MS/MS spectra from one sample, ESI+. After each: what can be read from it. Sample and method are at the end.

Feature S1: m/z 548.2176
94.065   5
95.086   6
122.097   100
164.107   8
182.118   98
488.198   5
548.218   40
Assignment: Candidate ion formulas, none certain: C20H38NO16+ (score 0.48, explains 100%); C24H40NO9P2+ (score 0.43, explains 100%). Small ions: 164.107 C10H14NO+, 122.097 C8H12N+, 95.086 C7H11+, 94.065 C6H8N+. Eluted at 7.8 min.

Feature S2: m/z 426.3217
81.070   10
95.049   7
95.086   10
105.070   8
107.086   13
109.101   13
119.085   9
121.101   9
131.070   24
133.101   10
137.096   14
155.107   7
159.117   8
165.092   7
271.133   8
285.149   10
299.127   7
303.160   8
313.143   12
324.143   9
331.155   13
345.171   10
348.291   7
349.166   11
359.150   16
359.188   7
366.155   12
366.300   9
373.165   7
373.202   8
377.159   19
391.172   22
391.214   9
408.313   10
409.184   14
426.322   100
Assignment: Tentative composition C24H44NO5+. Eluted at 7.8 min.

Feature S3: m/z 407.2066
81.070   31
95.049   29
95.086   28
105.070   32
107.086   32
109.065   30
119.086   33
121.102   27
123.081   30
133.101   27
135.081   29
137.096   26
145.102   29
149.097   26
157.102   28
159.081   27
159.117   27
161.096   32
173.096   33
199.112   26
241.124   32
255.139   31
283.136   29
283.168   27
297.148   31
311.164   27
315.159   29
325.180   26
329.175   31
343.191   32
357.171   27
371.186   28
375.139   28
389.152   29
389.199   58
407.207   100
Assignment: Tentative composition C22H31O7+. Confidence 0.90. Eluted at 7.8 min.
Fragment ions: 407.207 precursor; 371.186 C22H27O5+ (2 H2O lost); 357.171 C21H25O5+ (CH6O2 lost); 343.191 C21H27O4+ (CH2O2 + H2O lost); 329.175 C20H25O4+ (C2H6O3 lost); 325.180 C21H25O3+ (CH6O4 lost); 315.159 C19H23O4+ (C3H8O3 lost); 311.164 C20H23O3+ (C2H8O4 lost); 297.148 C19H21O3+; 255.139 C17H19O2+; 199.112 C14H15O+; 173.096 C12H13O+; 161.096 C11H13O+; 159.117 C12H15+; 159.081 C11H11O+; 157.102 C12H13+; 149.097 C10H13O+; 145.102 C11H13+; 137.096 C9H13O+; 135.081 C9H11O+; 133.101 C10H13+; 123.081 C8H11O+; 121.102 C9H13+; 119.086 C9H11+; 109.065 C7H9O+; 107.086 C8H11+; 105.070 C8H9+; 95.086 C7H11+; 95.049 C6H7O+; 81.070 C6H9+

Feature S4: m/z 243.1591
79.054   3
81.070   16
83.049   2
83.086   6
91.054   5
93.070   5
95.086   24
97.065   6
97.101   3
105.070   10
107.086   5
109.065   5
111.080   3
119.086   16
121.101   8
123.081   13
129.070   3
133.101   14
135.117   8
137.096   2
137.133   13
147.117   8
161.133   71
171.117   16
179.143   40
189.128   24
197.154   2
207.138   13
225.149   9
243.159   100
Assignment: Ion C13H23O4+, likely [M+H]+ of C13H22O4; structure open. Class: Fatty Acyls. Confidence 0.97. Eluted at 7.9 min.
Fragment ions: 243.159 precursor; 225.149 C13H21O3+ (H2O lost); 207.138 C13H19O2+ (2 H2O lost); 189.128 C13H17O+ (3 H2O lost); 179.143 C12H19O+ (CH2O2 + H2O lost); 171.117 C13H15+ (H8O4 lost); 161.133 C12H17+ (CH6O4 lost); 147.117 C11H15+ (C2H8O4 lost); 137.133 C10H17+; 135.117 C10H15+; 133.101 C10H13+; 129.070 C10H9+; 123.081 C8H11O+; 121.101 C9H13+; 119.086 C9H11+; 111.080 C7H11O+; 109.065 C7H9O+; 107.086 C8H11+; 105.070 C8H9+; 97.101 C7H13+; 97.065 C6H9O+; 95.086 C7H11+; 93.070 C7H9+; 91.054 C7H7+; 83.086 C6H11+; 81.070 C6H9+; 79.054 C6H7+

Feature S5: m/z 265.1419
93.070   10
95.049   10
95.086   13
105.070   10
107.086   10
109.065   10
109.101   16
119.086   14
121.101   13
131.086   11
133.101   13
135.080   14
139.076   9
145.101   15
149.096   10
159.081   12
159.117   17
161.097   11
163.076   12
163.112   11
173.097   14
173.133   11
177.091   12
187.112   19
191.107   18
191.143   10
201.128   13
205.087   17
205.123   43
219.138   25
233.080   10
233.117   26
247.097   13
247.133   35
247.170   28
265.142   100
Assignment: Mass differences fit CH4O to 233.117. Small ions: 173.133 C13H17+, 163.112 C11H15O+, 149.096 C10H13O+, 145.101 C11H13+, 135.080 C9H11O+, 133.101 C10H13+, 131.086 C10H11+, 121.101 C9H13+, 119.086 C9H11+, 109.101 C8H13+, 109.065 C7H9O+, 107.086 C8H11+, 105.070 C8H9+, 95.086 C7H11+, 95.049 C6H7O+, 93.070 C7H9+. Eluted at 7.9 min.

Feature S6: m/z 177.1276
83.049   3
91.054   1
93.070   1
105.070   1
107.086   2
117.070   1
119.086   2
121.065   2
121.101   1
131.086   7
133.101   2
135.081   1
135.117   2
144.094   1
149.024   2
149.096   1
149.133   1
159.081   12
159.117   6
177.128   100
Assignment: Composition C12H17O+; not identified further. Confidence 1.00. Eluted at 7.9 min.
Fragment ions: 177.128 precursor; 159.117 C12H15+ (H2O lost); 149.133 C11H17+ (CO lost); 149.096 C10H13O+ (C2H4 lost); 135.117 C10H15+ (C2H2O lost); 135.081 C9H11O+ (C3H6 lost); 133.101 C10H13+ (C2H4O lost); 131.086 C10H11+ (C2H6O lost); 121.101 C9H13+ (C3H4O lost); 121.065 C8H9O+ (C4H8 lost); 119.086 C9H11+ (C3H6O lost); 117.070 C9H9+ (C3H8O lost); 107.086 C8H11+ (C4H6O lost); 105.070 C8H9+ (C4H8O lost); 93.070 C7H9+ (C5H8O lost); 91.054 C7H7+ (C5H10O lost); 83.049 C5H7O+ (C7H10 lost)

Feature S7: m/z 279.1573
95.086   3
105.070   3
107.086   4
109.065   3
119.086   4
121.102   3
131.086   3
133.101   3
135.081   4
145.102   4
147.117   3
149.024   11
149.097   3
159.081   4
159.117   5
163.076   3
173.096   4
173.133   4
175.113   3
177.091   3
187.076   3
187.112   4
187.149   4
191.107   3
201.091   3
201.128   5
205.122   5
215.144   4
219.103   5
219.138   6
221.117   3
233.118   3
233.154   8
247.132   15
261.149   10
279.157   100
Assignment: Tentative composition C14H24NaO4+. A better scan would help confirm this. Confidence 0.80. Eluted at 8.0 min.
Fragment ions: 279.157 precursor; 247.132 C13H20NaO3+ (CH4O lost); 219.138 C14H19O2+ (H5NaO2 lost); 205.122 C13H17O2+ (CH7NaO2 lost); 201.128 C14H17O+ (H7NaO3 lost); 191.107 C12H15O2+ (C2H9NaO2 lost); 187.149 C14H19+ (H5NaO4 lost); 187.112 C13H15O+ (CH9NaO3 lost); 177.091 C11H13O2+; 175.113 C12H15O+; 173.133 C13H17+; 173.096 C12H13O+; 159.117 C12H15+; 159.081 C11H11O+; 149.097 C10H13O+; 147.117 C11H15+; 145.102 C11H13+; 135.081 C9H11O+; 133.101 C10H13+; 131.086 C10H11+; 121.102 C9H13+; 119.086 C9H11+; 109.065 C7H9O+; 107.086 C8H11+; 105.070 C8H9+; 95.086 C7H11+

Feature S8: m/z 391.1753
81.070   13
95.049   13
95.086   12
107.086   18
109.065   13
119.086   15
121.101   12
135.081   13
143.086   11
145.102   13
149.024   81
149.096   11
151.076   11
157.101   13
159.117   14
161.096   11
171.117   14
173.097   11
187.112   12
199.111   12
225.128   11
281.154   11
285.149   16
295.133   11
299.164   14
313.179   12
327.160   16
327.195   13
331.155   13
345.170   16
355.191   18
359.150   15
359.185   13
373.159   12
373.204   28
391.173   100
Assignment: Mass differences fit CH4O to 359.150, CH2O2 to 345.170, C2H4O2 to 331.155, CH2O2 + H2O to 327.160. Small ions: 171.117 C13H15+, 159.117 C12H15+, 157.101 C12H13+, 151.076 C9H11O2+, 149.096 C10H13O+, 145.102 C11H13+, 143.086 C11H11+, 135.081 C9H11O+, 121.101 C9H13+, 119.086 C9H11+, 109.065 C7H9O+, 107.086 C8H11+, 95.086 C7H11+, 95.049 C6H7O+, 81.070 C6H9+. Eluted at 8.0 min.

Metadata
Source given for the study: environmental samples
Mass spectrometer: Q-Exactive
Study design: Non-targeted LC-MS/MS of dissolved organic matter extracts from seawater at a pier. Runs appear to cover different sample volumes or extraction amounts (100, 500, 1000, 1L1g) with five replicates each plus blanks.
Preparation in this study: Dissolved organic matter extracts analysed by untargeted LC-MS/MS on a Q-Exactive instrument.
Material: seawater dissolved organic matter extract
Method: Q-Exactive LC-MS/MS
Data set: DOM Scripps Pier - 02162016
Accession: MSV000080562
